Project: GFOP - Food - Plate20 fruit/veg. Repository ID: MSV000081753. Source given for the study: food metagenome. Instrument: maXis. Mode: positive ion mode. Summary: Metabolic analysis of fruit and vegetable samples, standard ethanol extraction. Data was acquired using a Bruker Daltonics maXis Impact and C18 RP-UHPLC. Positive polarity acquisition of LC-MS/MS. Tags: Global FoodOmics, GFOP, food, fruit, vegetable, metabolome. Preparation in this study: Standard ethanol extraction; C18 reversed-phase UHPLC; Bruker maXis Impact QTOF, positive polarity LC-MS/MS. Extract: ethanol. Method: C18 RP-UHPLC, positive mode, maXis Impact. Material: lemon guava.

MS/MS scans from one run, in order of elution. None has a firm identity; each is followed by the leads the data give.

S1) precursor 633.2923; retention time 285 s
337.117; 59 (C19H17N2O4+)
338.125; 48
339.134; 100 (C19H19N2O4+)
369.144; 59 (C20H21N2O5+)
371.160; 83 (C20H23N2O5+)
460.186; 36
478.197; 38
510.223; 88
511.227; 35
601.262; 45 (C33H37N4O7+)
-> [M+H]+ of C34H40N4O8; best candidate, uncertain: C=CC1=C(C)C(Cc2[nH]c(C3c4[nH]c(CC5NC(=O)C(C)=C5CCO)c(C)c4C(=O)C3C(=O)OC)c(CCC(=O)O)c2C)NC1=O. Class: Tetrapyrroles and derivatives.
Structure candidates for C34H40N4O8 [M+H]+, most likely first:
64% C=CC1=C(C)C(Cc2[nH]c(C3c4[nH]c(CC5NC(=O)C(C)=C5CCO)c(C)c4C(=O)C3C(=O)OC)c(CCC(=O)O)c2C)NC1=O
36% not listed

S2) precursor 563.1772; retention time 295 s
147.043; 34 (C9H7O2+)
153.018; 25 (C7H5O4+)
181.052; 15
261.112; 100 (C15H17O4+)
262.116; 19
291.122; 51 (C16H19O5+)
315.124; 16 (C18H19O5+)
327.114; 17
339.123; 11 (C20H19O5+)
357.133; 24 (C20H21O6+)
-> Best ion formula, uncertain: C27H31O13+.

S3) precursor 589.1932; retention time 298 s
145.028; 25 (C9H5O2+)
153.017; 4 (C7H5O4+)
177.054; 100 (C10H9O3+)
178.057; 10
179.038; 4
181.051; 10
263.093; 4 (C14H15O5+)
429.158; 4
558.016; 7
-> Best ion formula, uncertain: C29H33O13+.

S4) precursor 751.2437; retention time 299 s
145.028; 11 (C9H5O2+)
149.058; 2
163.032; 1
177.003; 1
177.054; 100 (C10H9O3+)
178.059; 12
179.060; 1
181.049; 6 (C9H9O4+)
237.111; 1
395.137; 2
-> Best ion formula, uncertain: C35H43O18+.

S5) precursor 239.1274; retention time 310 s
137.059; 13 (C8H9O2+)
153.055; 9 (C8H9O3+)
165.054; 24 (C9H9O3+)
181.049; 67 (C9H9O4+)
182.055; 11
189.128; 21
197.081; 13 (C10H13O4+)
204.151; 21
219.173; 19
239.127; 100 (precursor)
-> Best ion formula, uncertain: C13H19O4+. This spectrum alone may not be enough to confirm it.

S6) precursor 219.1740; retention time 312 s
111.080; 23 (C7H11O+)
147.120; 13
163.111; 13 (C11H15O+)
179.033; 33
181.049; 48
189.128; 100 (C13H17O+)
190.129; 20
204.151; 46 (C14H20O+•)
205.153; 10
219.174; 56 (precursor)
-> Best ion formula, uncertain: C15H23O+.
Structure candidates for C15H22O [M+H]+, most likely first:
29% 3,4,4a,8,8-pentamethyl-6,7-dihydro-5H-naphthalen-2-one, CC1=C(C)C2(C)CCCC(C)(C)C2=CC1=O
5% 4,7,7,11-tetramethyltricyclo[6.3.0.01,5]undec-4-en-3-one, CC1=C2CC(C)(C)C3CCC(C)C23CC1=O
4% 5,5,6,8,8-pentamethyl-3,4-dihydro-2H-naphthalen-1-one, CC1=CC(C)(C)C2=C(CCCC2=O)C1(C)C
62% not listed

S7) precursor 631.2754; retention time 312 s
204.067; 29 (C14H8N2+•)
287.136; 31
313.118; 41 (C17H17N2O4+)
345.147; 19 (C23H21O3+)
400.165; 22 (C24H22N3O3+)
458.172; 100
459.177; 100
460.183; 34
599.253; 81 (C33H35N4O7+)
600.253; 42 (C33H36N4O7+•)
-> [M+H]+ of C34H38N4O8; best candidate, uncertain: C=CC1=C(C)C(=Cc2[nH]c(C3c4[nH]c(CC5NC(=O)C(C)=C5CCO)c(C)c4C(=O)C3C(=O)OC)c(CCC(=O)O)c2C)NC1=O. Class: Tetrapyrroles and derivatives.
Structure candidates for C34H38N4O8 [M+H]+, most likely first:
66% C=CC1=C(C)C(=Cc2[nH]c(C3c4[nH]c(CC5NC(=O)C(C)=C5CCO)c(C)c4C(=O)C3C(=O)OC)c(CCC(=O)O)c2C)NC1=O
4% C=CC1=C(C)C(c2[nH]c(C3c4[nH]c(Cc5[nH]c(C=O)c(C)c5CCO)c(C)c4C(=O)C3C(=O)OC)c(CCC(=O)O)c2C)NC1=O
30% not listed

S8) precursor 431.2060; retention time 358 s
107.084; 3
135.117; 4 (C10H15+)
165.090; 4
177.125; 5
181.051; 5
195.028; 100 (C9H7O5+)
196.033; 13
207.174; 3
223.061; 5 (C11H11O5+)
237.074; 21 (C12H13O5+)
-> C24H31O7+; most likely C24H30O7 as [M+H]+. No structure assigned.

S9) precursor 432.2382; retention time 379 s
107.085; 27 (C8H11+)
119.062; 8
119.085; 69 (C9H11+)
120.088; 13
133.065; 13 (C9H9O+)
135.079; 55
195.028; 100 (C9H7O5+)
196.032; 18
237.074; 14 (C12H13O5+)
251.091; 8 (C13H15O5+)
-> Best ion formula, uncertain: C24H34NO6+.
Structure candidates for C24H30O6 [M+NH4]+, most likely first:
6% CC(=O)Oc1c(OCC=C(C)CCC=C(C)C)c2ccc(OC(C)C)cc2oc1=O
6% CC(=O)Oc1c(OCC=C(C)CCC=C(C)C)c2c(OC(C)C)cccc2oc1=O
5% CC(=O)Oc1c(OCC=C(C)CCC=C(C)C)c2cccc(OC(C)C)c2oc1=O
5% CC(=O)Oc1c(OC(C)C)c(=O)oc2c(OCC=C(C)CCC=C(C)C)cccc12
5% CC(=O)Oc1cccc2oc(=O)c(OC(C)C)c(OCC=C(C)CCC=C(C)C)c12
73% not listed

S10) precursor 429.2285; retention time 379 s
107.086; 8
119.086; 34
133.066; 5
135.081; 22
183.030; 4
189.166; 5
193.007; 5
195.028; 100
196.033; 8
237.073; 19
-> Fragments with one fitting formula: 135.081 C9H11O+, 119.086 C9H11+, 107.086 C8H11+.

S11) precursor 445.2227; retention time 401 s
195.029; 100 (C9H7O5+)
196.033; 12
203.175; 3
223.057; 2
251.094; 6
251.127; 4
252.129; 3
265.107; 12 (C14H17O5+)
-> Best ion formula, uncertain: C25H33O7+.

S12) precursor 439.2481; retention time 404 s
119.086; 4
133.099; 3
147.117; 7 (C11H15+)
161.131; 3
195.029; 100 (C9H7O5+)
196.031; 13
203.180; 3
237.075; 26 (C12H13O5+)
439.253; 3
-> Best ion formula, uncertain: C27H35O5+.

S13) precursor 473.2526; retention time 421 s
135.120; 7
147.115; 4 (C11H15+)
195.028; 100 (C9H7O5+)
196.034; 13
201.165; 4
219.104; 5
237.077; 22
251.089; 11 (C13H15O5+)
252.098; 5
-> Best ion formula, uncertain: C27H37O7+.

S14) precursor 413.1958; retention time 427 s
153.053; 8
163.109; 4
167.034; 7 (C8H7O4+)
177.128; 6 (C12H17O+)
195.029; 100 (C9H7O5+)
196.030; 7
219.101; 7 (C13H15O3+)
237.076; 13 (C12H13O5+)
237.111; 12 (C13H17O4+)
238.116; 4
-> Best ion formula, uncertain: C24H29O6+.

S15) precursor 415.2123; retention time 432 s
123.077; 4
153.054; 12 (C8H9O3+)
167.036; 10
193.013; 6 (C9H5O5+)
195.028; 100 (C9H7O5+)
196.034; 8
219.101; 6 (C13H15O3+)
237.078; 13
237.110; 20 (C13H17O4+)
238.083; 3
-> C24H31O6+; most likely C24H30O6 as [M+H]+. No structure assigned. Class: Prenol lipids.
Structure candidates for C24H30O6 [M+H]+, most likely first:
12% CC(=O)Oc1c(OCC=C(C)CCC=C(C)C)c2c(OC(C)C)cccc2oc1=O
5% CC(=O)Oc1c(OC(C)C)c2ccc(OCC=C(C)CCC=C(C)C)cc2oc1=O
5% CC(=O)Oc1c(OCC=C(C)CCC=C(C)C)c2cccc(OC(C)C)c2oc1=O
5% CC(=O)Oc1c(OCC=C(C)CCC=C(C)C)c2ccc(OC(C)C)cc2oc1=O
73% not listed

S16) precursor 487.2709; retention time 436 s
167.022; 6
187.035; 7
195.029; 100 (C9H7O5+)
196.032; 10
233.047; 7
233.118; 5 (C14H17O3+)
237.081; 5
251.092; 16 (C13H15O5+)
265.108; 10
-> Best ion formula, uncertain: C28H39O7+.
Structure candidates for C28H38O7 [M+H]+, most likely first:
15% Macrocarpal N, CC(=O)CCC1C(C2C(=O)CCC2(C)C(CC(C)C)c2c(O)c(C=O)c(O)c(C=O)c2O)C1(C)C
3% CC(=O)CCC1C(C2CC(C)(C(CC(C)C)c3c(O)c(C=O)c(O)c(C=O)c3O)CC2=O)C1(C)C
82% not listed

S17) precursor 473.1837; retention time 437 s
181.050; 15 (C9H9O4+)
195.028; 21 (C9H7O5+)
203.181; 7
205.158; 7 (C14H21O+)
219.101; 67 (C13H15O3+)
220.105; 8
237.082; 19
237.112; 100 (C13H17O4+)
238.115; 28
427.359; 7
-> Best ion formula, uncertain: C25H29O9+.

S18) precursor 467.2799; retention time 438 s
121.101; 3
147.116; 7 (C11H15+)
195.028; 100 (C9H7O5+)
196.032; 11
201.165; 2
203.177; 4 (C15H23+)
233.044; 4 (C12H9O5+)
265.107; 16 (C14H17O5+)
266.115; 3
285.255; 3
-> Best ion formula, uncertain: C29H39O5+. Class: Prenol lipids.

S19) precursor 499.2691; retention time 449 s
195.029; 100 (C9H7O5+)
196.033; 7
203.055; 11 (C8H11O6+)
233.042; 5 (C12H9O5+)
265.107; 19 (C14H17O5+)
-> Best ion formula, uncertain: C29H39O7+.

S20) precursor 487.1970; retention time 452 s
181.050; 33 (C9H9O4+)
182.053; 6
195.029; 39 (C9H7O5+)
219.102; 50 (C13H15O3+)
220.105; 6
237.112; 100 (C13H17O4+)
238.114; 15
251.092; 7 (C13H15O5+)
265.107; 12 (C14H17O5+)
485.264; 7
-> Best ion formula, uncertain: C26H31O9+.

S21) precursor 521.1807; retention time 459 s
167.033; 10 (C8H7O4+)
179.034; 41 (C9H7O4+)
195.028; 30 (C9H7O5+)
235.097; 17 (C13H15O4+)
271.096; 93 (C16H15O4+)
272.099; 17
283.096; 66 (C17H15O4+)
284.098; 13
339.159; 100 (C21H23O4+)
340.162; 24
-> Best ion formula, uncertain: C29H29O9+.

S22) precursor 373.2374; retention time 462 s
177.056; 5
177.091; 7 (C11H13O2+)
204.081; 4
219.100; 52 (C13H15O3+)
220.105; 6
233.116; 3
237.112; 100 (C13H17O4+)
238.115; 15
239.120; 4
373.238; 7 (precursor)
-> C23H33O4+; most likely C23H32O4 as [M+H]+. No structure assigned.
Structure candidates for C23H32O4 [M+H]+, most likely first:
8% CC(C)C(=O)C1=C(O)C2=C(OC3(C)C(C2)CC2CC3C2(C)C)C(C)(C)C1=O
8% CC(C)C(=O)C1=C(O)C2=C(OC3(CC2)CCC2CC3C2(C)C)C(C)(C)C1=O
84% not listed

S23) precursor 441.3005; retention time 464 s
177.053; 4
181.049; 12 (C9H9O4+)
195.028; 81
196.033; 10
219.100; 40 (C13H15O3+)
220.105; 8
237.078; 11
237.112; 100 (C13H17O4+)
238.117; 14
265.108; 11
-> Best ion formula, uncertain: C28H41O4+. This ion alone may not settle the call.

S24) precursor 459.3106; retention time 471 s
165.091; 4 (C10H13O2+)
181.051; 3
195.028; 8 (C9H7O5+)
196.035; 5
219.102; 45 (C13H15O3+)
220.103; 9
223.097; 6 (C12H15O4+)
237.112; 100 (C13H17O4+)
238.113; 14
313.270; 3
-> C28H43O5+; most likely C28H42O5 as [M+H]+. No structure assigned.

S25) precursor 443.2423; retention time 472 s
165.091; 6 (C10H13O2+)
167.033; 7 (C8H7O4+)
193.013; 4
195.028; 100 (C9H7O5+)
196.031; 12
219.100; 16 (C13H15O3+)
237.079; 6
237.111; 26 (C13H17O4+)
238.115; 4
265.108; 11 (C14H17O5+)
-> C26H35O6+; most likely C26H34O6 as [M+H]+. No structure assigned.
Structure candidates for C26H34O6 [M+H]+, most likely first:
17% CC(C)CC(c1c(O)c(C=O)c(O)c(C=O)c1O)C1(C)CC2C(=O)CC3C(C2C1)C3(C)C (in silico)
83% not listed

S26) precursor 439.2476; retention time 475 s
147.118; 2
149.129; 4
155.011; 3
167.034; 3
195.028; 100 (C9H7O5+)
196.031; 8
219.099; 8 (C13H15O3+)
237.075; 27 (C12H13O5+)
237.111; 14 (C13H17O4+)
238.076; 3
-> Best ion formula, uncertain: C27H35O5+.

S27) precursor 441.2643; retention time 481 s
121.100; 1
123.114; 1
149.132; 5 (C11H17+)
193.013; 3
195.028; 100 (C9H7O5+)
196.032; 10
237.076; 28 (C12H13O5+)
238.078; 4
261.077; 1
-> C27H37O5+; most likely C27H36O5 as [M+H]+. No structure assigned.
Structure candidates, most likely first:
17% CC(C)CC1c2c(O)c(C=O)c(O)c(C=O)c2OC23CCC1(C)C2C1C(CC3C)C1(C)C as [M+H]+
16% CCCC1c2c(O)c(C=O)c(O)c(C=O)c2OC2(C)CCC3C(C=C(C)CCC12)C3(C)C as [M+H]+
6% CC(C)CC(c1c(O)c(C=O)c(O)c(C=O)c1O)C1CCC(C)(O)C2C1CCC1C2C1(C)C as [M+H-H2O]+
3% C=C1CCC2C(C3C1CCC3(C)Cc1c(O)c(C=O)c(O)c(C(=O)CCC)c1O)C2(C)C as [M+H]+
58% not listed

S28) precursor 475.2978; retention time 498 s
195.028; 74
196.032; 14
251.046; 83 (C12H12O4P+)
251.089; 13
251.128; 19
252.131; 12
307.110; 100 (C16H20O4P+)
308.115; 19
363.171; 82 (C20H28O4P+)
364.175; 16
-> [M+H]+ of C28H43O4P; best candidate, uncertain: bis(2,4-ditert-butylphenyl) hydrogen phosphate, CC(C)(C)c1ccc(OP(=O)(O)Oc2ccc(C(C)(C)C)cc2C(C)(C)C)c(C(C)(C)C)c1. Class: Organic phosphoric acids and derivatives.
Structure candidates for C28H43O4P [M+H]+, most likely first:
68% bis(2,4-ditert-butylphenyl) hydrogen phosphate, CC(C)(C)c1ccc(OP(=O)(O)Oc2ccc(C(C)(C)C)cc2C(C)(C)C)c(C(C)(C)C)c1
32% not listed

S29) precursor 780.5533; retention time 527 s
146.981; 100 (C2H5NaO4P+)
184.074; 75
575.504; 29 (C37H67O4+)
576.503; 16
597.487; 70
598.491; 36
721.477; 51 (C39H71NaO8P+)
722.486; 36 (C39H72NaO8P+•)
723.486; 6
780.553; 78 (precursor)
-> C42H80NNaO8P+; most likely C42H80NO8P as [M+Na]+. No structure assigned. Class: Glycerophospholipids.

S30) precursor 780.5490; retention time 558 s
146.981; 27 (C2H5NaO4P+)
184.073; 100
575.506; 10
576.506; 4
597.486; 19
598.490; 10 (C33H70NNaO4P+)
721.478; 22 (C39H71NaO8P+)
722.483; 9
723.491; 3
780.551; 37 (precursor)
-> Best ion formula, uncertain: C42H80NNaO8P+. Class: Glycerophospholipids.

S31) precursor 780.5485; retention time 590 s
125.001; 3
146.982; 14 (C2H5NaO4P+)
184.073; 100
185.079; 3
575.505; 5
597.488; 6
598.487; 5
721.476; 8 (C39H71NaO8P+)
722.483; 5
780.553; 17
-> Best ion formula, uncertain: C42H80NNaO8P+. Class: Glycerophospholipids.

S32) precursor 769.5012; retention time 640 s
184.072; 3
195.002; 100 (C3H9NaO6P+)
263.243; 3
365.101; 3
575.504; 16
576.504; 7
597.494; 8 (C34H71NaO4P+)
598.488; 4
600.516; 3
769.500; 33 (precursor)
-> C40H75NaO10P+; most likely C40H75O10P as [M+Na]+. No structure assigned. Class: Glycerophospholipids.

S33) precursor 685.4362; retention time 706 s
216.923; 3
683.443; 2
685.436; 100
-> Best ion formula, uncertain: C42H63NaO4P+. This ion alone may not settle the call.
